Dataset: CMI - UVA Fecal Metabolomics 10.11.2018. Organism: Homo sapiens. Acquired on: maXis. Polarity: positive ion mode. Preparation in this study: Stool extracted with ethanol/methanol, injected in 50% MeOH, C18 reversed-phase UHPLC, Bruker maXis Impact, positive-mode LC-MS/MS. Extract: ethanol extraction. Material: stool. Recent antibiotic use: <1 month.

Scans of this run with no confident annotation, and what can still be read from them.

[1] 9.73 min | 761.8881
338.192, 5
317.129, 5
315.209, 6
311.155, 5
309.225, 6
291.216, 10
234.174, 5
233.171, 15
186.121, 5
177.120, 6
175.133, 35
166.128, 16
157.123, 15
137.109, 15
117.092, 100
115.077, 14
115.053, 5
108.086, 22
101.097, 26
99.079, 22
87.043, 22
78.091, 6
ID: Low-mass fragments fit 117.092 C6H13O2+, 101.097 C6H13O+.

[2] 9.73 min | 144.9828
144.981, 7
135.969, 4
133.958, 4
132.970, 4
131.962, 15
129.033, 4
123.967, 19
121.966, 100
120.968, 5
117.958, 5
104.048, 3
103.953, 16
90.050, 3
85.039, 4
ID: Likely inorganic or metal-containing ion. Confidence 0.80.

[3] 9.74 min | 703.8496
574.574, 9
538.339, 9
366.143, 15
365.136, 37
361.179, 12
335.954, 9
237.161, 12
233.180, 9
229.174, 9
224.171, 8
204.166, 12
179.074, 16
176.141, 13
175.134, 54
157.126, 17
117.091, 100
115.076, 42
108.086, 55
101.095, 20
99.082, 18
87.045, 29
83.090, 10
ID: Low-mass fragments fit 115.076 C6H11O2+, 99.082 C6H11O+, 87.045 C4H7O2+.

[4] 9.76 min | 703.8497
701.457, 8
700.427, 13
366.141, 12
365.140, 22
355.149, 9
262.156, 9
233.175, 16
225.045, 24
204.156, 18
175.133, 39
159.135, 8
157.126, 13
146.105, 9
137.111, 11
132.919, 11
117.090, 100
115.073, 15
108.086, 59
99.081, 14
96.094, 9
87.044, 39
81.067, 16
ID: Low-mass fragments fit 87.044 C4H7O2+.

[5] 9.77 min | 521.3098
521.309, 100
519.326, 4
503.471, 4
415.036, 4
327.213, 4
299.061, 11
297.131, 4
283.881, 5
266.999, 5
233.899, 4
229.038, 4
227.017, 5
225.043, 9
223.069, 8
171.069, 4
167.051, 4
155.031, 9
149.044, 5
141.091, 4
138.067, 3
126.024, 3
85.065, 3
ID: Likely siloxane background ion. A better scan would help confirm this. Confidence 0.92.

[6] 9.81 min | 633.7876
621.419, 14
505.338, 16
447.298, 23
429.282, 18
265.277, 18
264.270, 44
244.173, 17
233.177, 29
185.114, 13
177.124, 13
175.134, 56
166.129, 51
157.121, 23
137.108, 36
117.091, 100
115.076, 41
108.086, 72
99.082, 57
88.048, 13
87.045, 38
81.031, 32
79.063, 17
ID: Low-mass fragments fit 137.108 C8H13N2+, 115.076 C6H11O2+, 99.082 C6H11O+, 87.045 C4H7O2+.

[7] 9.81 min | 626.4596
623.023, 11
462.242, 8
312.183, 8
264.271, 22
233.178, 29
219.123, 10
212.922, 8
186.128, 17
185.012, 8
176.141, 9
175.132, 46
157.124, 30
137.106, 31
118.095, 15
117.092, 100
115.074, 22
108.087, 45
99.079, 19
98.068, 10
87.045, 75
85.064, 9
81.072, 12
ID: Low-mass fragments fit 157.124 C9H17O2+, 117.092 C6H13O2+, 87.045 C4H7O2+.

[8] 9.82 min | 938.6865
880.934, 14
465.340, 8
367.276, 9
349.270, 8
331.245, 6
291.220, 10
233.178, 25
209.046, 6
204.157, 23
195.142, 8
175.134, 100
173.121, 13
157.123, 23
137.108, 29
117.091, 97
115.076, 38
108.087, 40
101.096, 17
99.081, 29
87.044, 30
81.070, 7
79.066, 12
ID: Low-mass fragments fit 157.123 C9H17O2+, 137.108 C8H13N2+, 115.076 C6H11O2+, 99.081 C6H11O+, 87.044 C4H7O2+, 81.070 C6H9+.

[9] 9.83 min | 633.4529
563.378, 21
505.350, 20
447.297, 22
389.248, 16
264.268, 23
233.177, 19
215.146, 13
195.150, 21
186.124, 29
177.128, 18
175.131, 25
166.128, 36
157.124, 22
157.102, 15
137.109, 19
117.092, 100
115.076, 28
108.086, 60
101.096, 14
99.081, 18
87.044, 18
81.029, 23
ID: Low-mass fragments fit 157.102 C12H13+, 137.109 C8H13N2+, 117.092 C6H13O2+, 115.076 C6H11O2+, 87.044 C4H7O2+.

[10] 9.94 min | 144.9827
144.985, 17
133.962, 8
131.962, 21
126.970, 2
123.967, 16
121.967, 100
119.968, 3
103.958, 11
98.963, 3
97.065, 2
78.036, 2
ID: Likely inorganic or metal-containing ion. Confidence 0.80.

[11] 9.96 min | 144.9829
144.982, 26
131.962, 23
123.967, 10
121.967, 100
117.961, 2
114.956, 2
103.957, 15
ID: Likely inorganic or metal-containing ion. Confidence 0.80.

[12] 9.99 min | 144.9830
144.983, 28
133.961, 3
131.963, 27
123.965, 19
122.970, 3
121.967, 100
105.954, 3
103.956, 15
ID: Likely inorganic or metal-containing ion. Confidence 0.80.

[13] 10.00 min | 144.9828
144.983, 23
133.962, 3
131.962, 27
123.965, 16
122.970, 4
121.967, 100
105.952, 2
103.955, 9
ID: Likely inorganic or metal-containing ion. Confidence 0.80.
